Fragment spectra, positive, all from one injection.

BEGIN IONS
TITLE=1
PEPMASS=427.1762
169.0764 4
195.0918 24 C13H11N2+
196.0952 4
211.0874 3
213.1028 36 C13H13N2O+
214.1064 6
215.0820 100 C12H11N2O2+
216.0853 14
END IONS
Ion C25H23N4O3+, likely [M+H]+ of C25H22N4O3; structure open. (p = 0.73). Retention 783 s.

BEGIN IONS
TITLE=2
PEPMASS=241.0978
85.1016 3
130.0656 9 C9H8N+
131.0020 5
132.0797 2
134.9952 3
146.0605 2
158.0596 4 C10H8NO+ (C4H5NO lost)
167.0610 28 C11H7N2+ (C3H6O2 lost)
185.0713 100 C11H9N2O+ (C3H4O lost)
186.0730 17
193.0765 4
195.0559 21 C12H7N2O+ (C2H6O lost)
199.0848 3
201.0669 3
211.0858 11
213.0661 48 C12H9N2O2+ (C2H4 lost)
214.0699 6
223.0873 8 C14H11N2O+ (H2O lost)
226.2530 3
239.0820 3
239.1184 3
241.0970 10 precursor
END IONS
[M+H]+ of C14H12N2O2; best candidate, uncertain: CCOC(=O)c1cc2c(cn1)[nH]c1ccccc12. (p = 0.57). Retention 785 s.
Structure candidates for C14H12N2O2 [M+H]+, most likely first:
  CCOC(=O)c1cc2c(cn1)[nH]c1ccccc12 (0.57)
  1-Ethoxycarbonyl-beta-carboline, CCOC(=O)c1nccc2c1[nH]c1ccccc12 (0.19)
  something else (0.24)

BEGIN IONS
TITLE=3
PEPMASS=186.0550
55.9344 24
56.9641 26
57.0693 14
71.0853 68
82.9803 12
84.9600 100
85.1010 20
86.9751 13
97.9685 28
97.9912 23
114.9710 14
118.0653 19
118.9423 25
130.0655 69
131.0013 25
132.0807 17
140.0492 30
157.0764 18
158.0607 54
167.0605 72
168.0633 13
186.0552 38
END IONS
Tentative composition C11H8NO2+. Retention 794 s.

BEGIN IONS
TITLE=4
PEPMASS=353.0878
146.0600 4 C9H8NO+
166.1230 5
169.0761 4 C11H9N2+
182.0846 6
185.0707 3
188.0707 12 C11H10NO2+
193.0761 4
210.0794 8
211.0871 100 C13H11N2O+
212.0909 18
221.0713 4
237.0664 12 C14H9N2O2+
239.0806 3
249.0668 14 C15H9N2O2+
292.0734 10 C16H10N3O3+ (CH3NO2 lost)
307.0826 10 C16H11N4O3+ (CH2O2 lost)
308.0675 6 C16H10N3O4+ (CH3NO lost)
318.0525 3
335.0779 60 C17H11N4O4+ (H2O lost)
335.1385 4
336.0816 19
353.0890 11 precursor
END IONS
Tentatively O=C1NC(=O)C2(OC3c4ccccc4C=NN3C3=C2C(=O)CC3)C(=O)N1 or a related isomer (C17H12N4O5, [M+H]+). (p = 0.50). Retention 795 s.
Structure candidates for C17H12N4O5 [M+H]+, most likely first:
  O=C1NC(=O)C2(OC3c4ccccc4C=NN3C3=C2C(=O)CC3)C(=O)N1 (0.36)
  something else (0.64)

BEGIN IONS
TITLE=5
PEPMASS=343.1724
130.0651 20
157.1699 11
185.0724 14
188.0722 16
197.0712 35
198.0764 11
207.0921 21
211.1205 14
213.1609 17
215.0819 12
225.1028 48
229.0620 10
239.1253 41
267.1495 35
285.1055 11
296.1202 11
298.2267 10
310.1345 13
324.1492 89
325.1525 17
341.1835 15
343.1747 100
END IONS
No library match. No confident formula. Fragments with one fitting formula: 157.1699 C9H21N2+, 130.0651 C9H8N+. Retention 802 s.

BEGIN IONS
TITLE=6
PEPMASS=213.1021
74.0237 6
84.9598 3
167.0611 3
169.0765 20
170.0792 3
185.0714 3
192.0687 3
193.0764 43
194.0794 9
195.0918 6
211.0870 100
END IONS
Ion C13H13N2O+, likely [M+H]+ of C13H12N2O; structure open. Retention 804 s.

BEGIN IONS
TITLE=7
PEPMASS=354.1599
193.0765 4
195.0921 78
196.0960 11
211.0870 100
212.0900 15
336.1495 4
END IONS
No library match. Tentative formulas, best first: C23H20N3O+, score 0.90. Top candidate: [M+H]+ of C23H19N3O. Under C23H20N3O+: fragment formulas: 336.1495 C23H18N3+, 211.0870 C13H11N2O+, 195.0921 C13H11N2+, 193.0765 C13H9N2+. Retention 806 s.

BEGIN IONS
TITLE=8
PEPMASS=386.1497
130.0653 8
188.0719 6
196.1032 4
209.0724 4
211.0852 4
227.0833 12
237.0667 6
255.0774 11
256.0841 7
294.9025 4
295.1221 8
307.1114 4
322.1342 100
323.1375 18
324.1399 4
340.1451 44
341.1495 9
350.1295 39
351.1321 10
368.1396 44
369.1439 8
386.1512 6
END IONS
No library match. No confident formula. Neutral losses: H2O to 368.1396, 2 H2O to 350.1295, CH2O2 to 340.1451, CH2O2 + H2O to 322.1342. Fragments with one fitting formula: 130.0653 C9H8N+. Retention 830 s.

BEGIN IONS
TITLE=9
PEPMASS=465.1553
345.1140 9
346.0974 3
346.1212 9
347.1260 2
373.1089 100 C24H13N4O+ (C3H8O3 lost)
374.1122 27
375.1151 4
391.1186 4
401.1037 29 C25H13N4O2+ (C2H8O2 lost)
402.1075 8
405.1351 36 C25H17N4O2+ (C2H4O2 lost)
406.1385 13
407.1413 2
423.1458 3
433.1312 15 C26H17N4O3+ (CH4O lost)
434.1333 4
465.1565 7 precursor
END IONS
Tentative composition C27H21N4O4+. (p = 0.65). Retention 840 s.

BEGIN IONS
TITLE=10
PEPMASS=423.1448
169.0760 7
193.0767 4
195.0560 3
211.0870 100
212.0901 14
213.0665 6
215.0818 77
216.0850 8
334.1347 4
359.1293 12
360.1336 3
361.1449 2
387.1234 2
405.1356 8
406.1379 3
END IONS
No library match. Tentative formulas, best first: C25H19N4O3+, score 0.73. Top candidate: [M+H]+ of C25H18N4O3. Under C25H19N4O3+: fragments: 405.1356 C25H17N4O2+, 359.1293 C24H15N4+, 215.0818 C12H11N2O2+, 213.0665 C12H9N2O2+, 211.0870 C13H11N2O+, 169.0760 C11H9N2+. Neutral losses: CH2O2 + H2O to 359.1293. Retention 843 s.

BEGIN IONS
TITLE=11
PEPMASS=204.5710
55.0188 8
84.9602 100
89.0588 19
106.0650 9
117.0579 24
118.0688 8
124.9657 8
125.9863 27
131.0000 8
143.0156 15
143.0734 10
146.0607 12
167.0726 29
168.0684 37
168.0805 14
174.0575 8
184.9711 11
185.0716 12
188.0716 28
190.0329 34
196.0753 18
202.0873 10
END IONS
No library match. No confident formula. Retention 844 s.

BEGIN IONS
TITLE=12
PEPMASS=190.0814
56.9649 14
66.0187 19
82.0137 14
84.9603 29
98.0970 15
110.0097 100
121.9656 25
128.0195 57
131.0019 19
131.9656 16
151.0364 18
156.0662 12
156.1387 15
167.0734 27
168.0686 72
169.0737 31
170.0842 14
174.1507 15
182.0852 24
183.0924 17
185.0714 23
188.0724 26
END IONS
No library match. No confident formula. Retention 844 s.

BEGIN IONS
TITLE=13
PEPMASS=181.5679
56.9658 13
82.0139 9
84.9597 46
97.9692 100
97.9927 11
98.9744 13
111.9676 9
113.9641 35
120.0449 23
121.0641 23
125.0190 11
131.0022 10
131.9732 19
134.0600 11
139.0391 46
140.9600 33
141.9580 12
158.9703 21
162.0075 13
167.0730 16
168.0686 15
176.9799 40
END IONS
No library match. No confident formula. Retention 845 s.

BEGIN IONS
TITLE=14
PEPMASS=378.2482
73.0648 25 C4H9O+
83.0859 16 C6H11+
84.0451 16 C4H6NO+
96.0441 30 C5H6NO+
98.0598 6 C5H8NO+
109.0285 7 C6H5O2+
126.0551 39 C6H8NO2+
144.0659 100 C6H10NO3+
145.0686 8
183.0936 7
185.0697 6
188.0704 7 C11H10NO2+
198.1832 6
211.0860 6
264.1968 18 C16H26NO2+
276.1957 32 C17H26NO2+
277.1996 11
294.2067 82 C17H28NO3+ (CH8O4 lost)
295.2120 23
313.2075 11
324.2182 6 C18H30NO4+ (3 H2O lost)
334.1371 6
END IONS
Tentative composition C18H36NO7+. (p = 0.84). Retention 847 s.
Structure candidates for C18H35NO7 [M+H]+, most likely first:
  CCCCCCCCCC(O)CC(=O)NC(C=O)C(O)C(O)C(O)CO (0.08)
  CCCCCCCCCC(O)CC(=O)NC1C(O)OC(CO)C(O)C1O (in silico) (0.05)
  CCCCCCCCCCC(O)C(=O)NC1C(O)OC(CO)C(O)C1O (in silico) (0.03)
  something else (0.84)

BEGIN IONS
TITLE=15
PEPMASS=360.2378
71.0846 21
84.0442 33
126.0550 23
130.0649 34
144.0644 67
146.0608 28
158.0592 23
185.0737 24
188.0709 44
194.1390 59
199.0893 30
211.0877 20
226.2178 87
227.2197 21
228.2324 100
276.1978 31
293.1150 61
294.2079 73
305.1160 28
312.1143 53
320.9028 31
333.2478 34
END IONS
Tentative composition C18H34NO6+. This ion alone may not settle the call. Retention 848 s.

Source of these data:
Organism or sample type: Pseudomonas fluorescens
Mass spectrometer: maXis
Study design: Paired omics dataset of Pseudomonas, Streptomyces and Nocardia strains grown in different media, with medium controls and blanks. Metabolites were profiled by LC-MS for molecular networking.
Preparation in this study: Cultures grown in DMBgly, KsB, MM9 or R4 media; extracts analysed by LC-MS/MS on a maXis qTOF.
Strain: Pf0-1 LK194 Gac+
Medium: DMBgly
Title: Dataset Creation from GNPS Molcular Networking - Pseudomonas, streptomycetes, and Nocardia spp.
